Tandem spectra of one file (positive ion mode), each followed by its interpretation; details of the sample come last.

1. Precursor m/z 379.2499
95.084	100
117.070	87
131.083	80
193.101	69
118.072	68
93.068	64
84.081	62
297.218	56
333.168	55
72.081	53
By mass alone: 117.070 C9H9+, 84.081 C5H10N+, 72.081 C4H10N+. Possible markers: 84.081 (lysine or pipecolate immonium).

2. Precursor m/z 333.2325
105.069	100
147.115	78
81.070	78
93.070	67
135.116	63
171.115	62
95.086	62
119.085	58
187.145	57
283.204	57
By mass alone: 119.085 C9H11+, 105.069 C8H9+, 95.086 C7H11+, 93.070 C7H9+, 81.070 C6H9+.

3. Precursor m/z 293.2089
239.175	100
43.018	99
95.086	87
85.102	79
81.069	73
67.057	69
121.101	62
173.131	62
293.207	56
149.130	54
By mass alone: 121.101 C9H13+, 95.086 C7H11+, 85.102 C6H13+, 43.018 C2H3O+.

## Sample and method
Sample origin: Homo sapiens
MS platform: 6545 Q-TOF LC/MS
Project: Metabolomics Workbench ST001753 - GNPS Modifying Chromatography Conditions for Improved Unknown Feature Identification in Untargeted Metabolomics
Tags: GNPS
MassIVE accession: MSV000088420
